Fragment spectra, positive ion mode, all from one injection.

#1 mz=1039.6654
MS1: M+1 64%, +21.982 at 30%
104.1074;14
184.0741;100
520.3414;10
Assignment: Tentative composition C52H101N2O14P2+. (p = 0.84). Eluted at 152 s. Energy setting: 27.5.
Fragment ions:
  104.1074 C5H14NO+
  184.0741 C5H15NO4P+

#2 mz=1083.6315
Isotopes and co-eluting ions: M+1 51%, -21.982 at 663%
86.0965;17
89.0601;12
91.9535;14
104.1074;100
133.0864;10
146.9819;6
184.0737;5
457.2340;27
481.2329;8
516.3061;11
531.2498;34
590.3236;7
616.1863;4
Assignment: Low-mass fragments fit 104.1074 C5H14NO+, 89.0601 C4H9O2+, 86.0965 C5H12N+. Commonly read as 104.1074 (choline), though other structures fit. No formula scored well. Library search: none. Eluted at 150 s. Energy setting: 27.5.

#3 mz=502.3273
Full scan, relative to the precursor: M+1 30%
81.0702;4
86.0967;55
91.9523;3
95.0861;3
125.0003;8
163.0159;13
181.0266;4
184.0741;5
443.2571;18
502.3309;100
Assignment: C26H49NO6P+; most likely C26H48NO6P as [M+H]+. No structure assigned. Likely class: Glycerophospholipids. (p = 0.72). Eluted at 149 s. Energy setting: 27.5.
Fragment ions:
  81.0702 C6H9+
  86.0967 C5H12N+
  95.0861 C7H11+
  125.0003 C2H6O4P+
  163.0159 C5H8O4P+
  181.0266 C5H10O5P+
  184.0741 C5H15NO4P+
  443.2571 C23H40O6P+ (loss of C3H9N)
  502.3309 C26H49NO6P+ (precursor)

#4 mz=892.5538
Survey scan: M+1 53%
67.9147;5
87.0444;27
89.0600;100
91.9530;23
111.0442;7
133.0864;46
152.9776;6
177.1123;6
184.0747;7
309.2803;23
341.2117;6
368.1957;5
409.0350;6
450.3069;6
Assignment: Low-mass fragments fit 89.0600 C4H9O2+, 87.0444 C4H7O2+. Commonly read as 89.0600 (polyethylene glycol unit), though other structures fit. No formula scored well. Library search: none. Eluted at 152 s. Energy setting: 27.5.

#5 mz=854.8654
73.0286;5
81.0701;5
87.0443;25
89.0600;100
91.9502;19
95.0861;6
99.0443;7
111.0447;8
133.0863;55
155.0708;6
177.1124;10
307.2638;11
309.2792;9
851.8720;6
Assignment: Low-mass fragments fit 95.0861 C7H11+, 89.0600 C4H9O2+, 87.0443 C4H7O2+, 81.0701 C6H9+, 73.0286 C3H5O2+. Commonly read as 89.0600 (polyethylene glycol unit), though other structures fit. No formula scored well. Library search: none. Eluted at 149 s. Energy setting: 27.5.

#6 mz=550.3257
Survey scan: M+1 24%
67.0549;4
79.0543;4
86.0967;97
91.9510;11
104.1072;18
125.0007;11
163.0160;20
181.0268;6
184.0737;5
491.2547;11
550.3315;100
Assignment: Tentative composition C30H49NO6P+. (p = 0.64). Eluted at 149 s. Energy setting: 27.5.
Fragment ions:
  67.0549 C5H7+
  79.0543 C6H7+
  86.0967 C5H12N+
  104.1072 C5H14NO+
  125.0007 C2H6O4P+
  163.0160 C5H8O4P+
  181.0268 C5H10O5P+
  184.0737 C5H15NO4P+
  491.2547 C27H40O6P+ (loss of C3H9N)
  550.3315 C30H49NO6P+ (precursor)
Ranked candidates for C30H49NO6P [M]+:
  CCC=CCC=CCC=CCC=CCC=CCC=CCCC(=O)OCC1COP(=O)(OCC[N+](C)(C)C)O1 (in silico): 0.09
  not listed: 0.91

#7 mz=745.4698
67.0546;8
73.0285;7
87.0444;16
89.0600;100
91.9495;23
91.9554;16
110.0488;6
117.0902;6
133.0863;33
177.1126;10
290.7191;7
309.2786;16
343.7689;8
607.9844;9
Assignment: Low-mass fragments fit 89.0600 C4H9O2+, 87.0444 C4H7O2+, 73.0285 C3H5O2+, 67.0546 C5H7+. Commonly read as 89.0600 (polyethylene glycol unit), though other structures fit. No formula scored well. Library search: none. Eluted at 150 s. Energy setting: 27.5.

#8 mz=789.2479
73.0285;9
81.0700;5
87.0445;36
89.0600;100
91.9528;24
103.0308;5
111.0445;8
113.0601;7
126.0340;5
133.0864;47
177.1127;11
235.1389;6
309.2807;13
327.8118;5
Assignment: Low-mass fragments fit 89.0600 C4H9O2+, 87.0445 C4H7O2+, 81.0700 C6H9+, 73.0285 C3H5O2+. Commonly read as 89.0600 (polyethylene glycol unit), though other structures fit. No formula scored well. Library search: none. Eluted at 150 s. Energy setting: 27.5.

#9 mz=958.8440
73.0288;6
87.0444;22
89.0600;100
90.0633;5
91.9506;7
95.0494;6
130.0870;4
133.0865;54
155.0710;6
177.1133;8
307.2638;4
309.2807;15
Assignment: Low-mass fragments fit 89.0600 C4H9O2+, 87.0444 C4H7O2+, 73.0288 C3H5O2+. Commonly read as 89.0600 (polyethylene glycol unit), though other structures fit. No formula scored well. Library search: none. Eluted at 150 s. Energy setting: 27.5.

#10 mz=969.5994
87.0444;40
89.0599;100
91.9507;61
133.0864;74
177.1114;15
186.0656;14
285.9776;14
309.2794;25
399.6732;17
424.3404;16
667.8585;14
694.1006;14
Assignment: Low-mass fragments fit 89.0599 C4H9O2+, 87.0444 C4H7O2+. Commonly read as 89.0599 (polyethylene glycol unit), though other structures fit. No formula scored well. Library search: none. Eluted at 147 s. Energy setting: 27.5.

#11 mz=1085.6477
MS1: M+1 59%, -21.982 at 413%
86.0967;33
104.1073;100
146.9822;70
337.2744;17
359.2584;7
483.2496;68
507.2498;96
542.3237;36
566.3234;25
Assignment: Tentative composition C54H100N2NaO14P2+. (p = 0.64). Eluted at 152 s. Energy setting: 27.5.
Fragment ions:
  86.0967 C5H12N+
  104.1073 C5H14NO+
  146.9822 C2H5NaO4P+

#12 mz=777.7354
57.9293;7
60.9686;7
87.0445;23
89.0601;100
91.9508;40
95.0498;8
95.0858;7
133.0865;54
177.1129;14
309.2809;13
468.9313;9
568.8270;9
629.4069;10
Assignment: Low-mass fragments fit 95.0858 C7H11+, 89.0601 C4H9O2+, 87.0445 C4H7O2+. Commonly read as 89.0601 (polyethylene glycol unit), though other structures fit. No formula scored well. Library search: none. Eluted at 147 s. Energy setting: 27.5.

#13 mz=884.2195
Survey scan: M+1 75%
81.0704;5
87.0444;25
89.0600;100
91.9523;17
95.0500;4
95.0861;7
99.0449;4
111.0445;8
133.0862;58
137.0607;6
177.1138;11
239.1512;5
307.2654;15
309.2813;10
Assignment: Low-mass fragments fit 95.0861 C7H11+, 89.0600 C4H9O2+, 87.0444 C4H7O2+, 81.0704 C6H9+. Commonly read as 89.0600 (polyethylene glycol unit), though other structures fit. No formula scored well. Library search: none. Eluted at 152 s. Energy setting: 27.5.

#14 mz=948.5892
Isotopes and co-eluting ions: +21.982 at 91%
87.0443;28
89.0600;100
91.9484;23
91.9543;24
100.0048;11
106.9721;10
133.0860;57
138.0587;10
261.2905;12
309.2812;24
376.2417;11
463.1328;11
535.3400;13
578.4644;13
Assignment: Low-mass fragments fit 89.0600 C4H9O2+, 87.0443 C4H7O2+. Commonly read as 89.0600 (polyethylene glycol unit), though other structures fit. No formula scored well. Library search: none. Eluted at 147 s. Energy setting: 27.5.

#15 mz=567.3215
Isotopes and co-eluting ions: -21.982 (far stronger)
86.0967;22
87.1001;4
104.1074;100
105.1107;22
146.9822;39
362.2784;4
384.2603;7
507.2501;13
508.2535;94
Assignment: Tentative composition C29H48N2O7P+. Another ion of the same compound would help confirm this. Eluted at 152 s. Energy setting: 27.5.

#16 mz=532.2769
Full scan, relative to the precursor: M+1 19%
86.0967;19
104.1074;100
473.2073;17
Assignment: Precursor loses C3H9N to 473.2073. Low-mass fragments fit 104.1074 C5H14NO+, 86.0967 C5H12N+. Commonly read as 104.1074 (choline), though other structures fit. No formula scored well. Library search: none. Eluted at 146 s. Energy setting: 27.5.

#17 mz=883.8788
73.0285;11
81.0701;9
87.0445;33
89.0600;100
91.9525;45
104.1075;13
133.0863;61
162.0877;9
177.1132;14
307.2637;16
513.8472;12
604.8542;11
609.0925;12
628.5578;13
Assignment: Low-mass fragments fit 104.1075 C5H14NO+, 89.0600 C4H9O2+, 87.0445 C4H7O2+, 81.0701 C6H9+, 73.0285 C3H5O2+. Commonly read as 89.0600 (polyethylene glycol unit), though other structures fit. No formula scored well. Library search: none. Eluted at 147 s. Energy setting: 27.5.

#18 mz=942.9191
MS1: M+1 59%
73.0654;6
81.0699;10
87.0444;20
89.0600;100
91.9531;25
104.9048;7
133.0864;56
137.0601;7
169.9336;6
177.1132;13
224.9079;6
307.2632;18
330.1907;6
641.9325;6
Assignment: Low-mass fragments fit 89.0600 C4H9O2+, 87.0444 C4H7O2+, 81.0699 C6H9+. Commonly read as 89.0600 (polyethylene glycol unit), though other structures fit. No formula scored well. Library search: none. Eluted at 147 s. Energy setting: 27.5.

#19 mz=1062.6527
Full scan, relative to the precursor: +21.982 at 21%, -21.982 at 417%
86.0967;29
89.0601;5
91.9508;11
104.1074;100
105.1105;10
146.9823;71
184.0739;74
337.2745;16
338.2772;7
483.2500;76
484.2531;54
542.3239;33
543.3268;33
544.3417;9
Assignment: Tentative composition C52H100N2NaO14P2+. The selected precursor is its M+1 isotope peak. (p = 0.89). Eluted at 152 s. Energy setting: 27.5.

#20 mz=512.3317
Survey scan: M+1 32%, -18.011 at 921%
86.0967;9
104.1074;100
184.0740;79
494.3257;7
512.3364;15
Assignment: A weak lead: LPC 16:0;O, C24H50NO8P, [M+H]+. Another ion of the same compound would help confirm this. (p = 0.81). Eluted at 152 s. Energy setting: 27.5.
Fragment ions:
  86.0967 C5H12N+
  104.1074 C5H14NO+
  184.0740 C5H15NO4P+
  494.3257 C24H49NO7P+ (loss of H2O)
  512.3364 C24H51NO8P+ (precursor)

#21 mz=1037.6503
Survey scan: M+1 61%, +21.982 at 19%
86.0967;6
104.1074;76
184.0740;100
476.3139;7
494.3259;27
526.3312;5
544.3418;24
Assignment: Low-mass fragments fit 104.1074 C5H14NO+, 86.0967 C5H12N+. Commonly read as 104.1074 (choline), though other structures fit. No formula scored well. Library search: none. Eluted at 152 s. Energy setting: 27.5.

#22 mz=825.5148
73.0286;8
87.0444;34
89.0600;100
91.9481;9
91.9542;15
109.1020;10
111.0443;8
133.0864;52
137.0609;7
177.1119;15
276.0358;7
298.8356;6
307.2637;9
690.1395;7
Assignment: Low-mass fragments fit 109.1020 C8H13+, 89.0600 C4H9O2+, 87.0444 C4H7O2+, 73.0286 C3H5O2+. Commonly read as 89.0600 (polyethylene glycol unit), though other structures fit. No formula scored well. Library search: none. Eluted at 150 s. Energy setting: 27.5.

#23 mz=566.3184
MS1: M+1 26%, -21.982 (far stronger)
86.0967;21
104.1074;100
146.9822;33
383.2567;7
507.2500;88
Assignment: A weak lead: LPC 20:4, C28H50NO7P, [M+Na]+. (p = 0.54). Eluted at 152 s. Energy setting: 27.5.
Fragment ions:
  86.0967 C5H12N+
  104.1074 C5H14NO+
  146.9822 C2H5NaO4P+
  507.2500 C25H41NaO7P+ (loss of C3H9N)

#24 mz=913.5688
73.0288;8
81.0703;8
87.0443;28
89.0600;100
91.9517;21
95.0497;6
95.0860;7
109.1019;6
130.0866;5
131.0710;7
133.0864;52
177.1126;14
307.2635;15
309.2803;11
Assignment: Low-mass fragments fit 109.1019 C8H13+, 95.0860 C7H11+, 89.0600 C4H9O2+, 87.0443 C4H7O2+, 81.0703 C6H9+, 73.0288 C3H5O2+. Commonly read as 89.0600 (polyethylene glycol unit), though other structures fit. No formula scored well. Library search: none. Eluted at 152 s. Energy setting: 27.5.

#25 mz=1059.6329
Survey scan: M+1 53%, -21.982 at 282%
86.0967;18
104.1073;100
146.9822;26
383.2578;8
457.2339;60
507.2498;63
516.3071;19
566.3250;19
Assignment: Low-mass fragments fit 104.1073 C5H14NO+, 86.0967 C5H12N+. Commonly read as 104.1073 (choline), 86.0967 (leucine or isoleucine immonium), though other structures fit. No formula scored well. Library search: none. Eluted at 149 s. Energy setting: 27.5.

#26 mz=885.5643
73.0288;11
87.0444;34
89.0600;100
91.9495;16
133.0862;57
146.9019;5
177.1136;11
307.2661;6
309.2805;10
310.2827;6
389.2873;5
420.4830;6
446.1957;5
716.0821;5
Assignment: Low-mass fragments fit 89.0600 C4H9O2+, 87.0444 C4H7O2+, 73.0288 C3H5O2+. Commonly read as 89.0600 (polyethylene glycol unit), though other structures fit. No formula scored well. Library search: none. Eluted at 150 s. Energy setting: 27.5.

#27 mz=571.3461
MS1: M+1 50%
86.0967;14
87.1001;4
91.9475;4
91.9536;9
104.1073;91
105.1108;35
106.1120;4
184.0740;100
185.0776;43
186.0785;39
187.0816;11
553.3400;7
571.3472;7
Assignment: Low-mass fragments fit 104.1073 C5H14NO+, 86.0967 C5H12N+. Commonly read as 104.1073 (choline), though other structures fit. No formula scored well. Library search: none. Eluted at 149 s. Energy setting: 27.5.

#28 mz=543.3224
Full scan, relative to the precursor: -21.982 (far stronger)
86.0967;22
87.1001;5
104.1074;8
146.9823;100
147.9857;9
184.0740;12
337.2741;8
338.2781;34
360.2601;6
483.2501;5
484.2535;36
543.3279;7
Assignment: A weak lead: LPC 18:2, C26H50NO7P, [M+Na]+. The selected precursor is its M+1 isotope peak. (p = 0.68). Eluted at 149 s. Energy setting: 27.5.

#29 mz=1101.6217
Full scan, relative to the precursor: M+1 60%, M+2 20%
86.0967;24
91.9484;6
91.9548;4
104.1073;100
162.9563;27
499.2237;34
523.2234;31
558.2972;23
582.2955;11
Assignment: Low-mass fragments fit 104.1073 C5H14NO+, 86.0967 C5H12N+. Commonly read as 104.1073 (choline), though other structures fit. No formula scored well. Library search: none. Eluted at 152 s. Energy setting: 27.5.

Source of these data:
Organism: Mus musculus
Mass spectrometer: Thermo Q Exactive Orbitrap
Sample metadata: medium: high-fat diet; treatment: dimethyl fumarate; material: blood plasma; chromatography: Reversed phase; Thermo Acclaim C30 (150 x 2.1mm,3um)
Dataset: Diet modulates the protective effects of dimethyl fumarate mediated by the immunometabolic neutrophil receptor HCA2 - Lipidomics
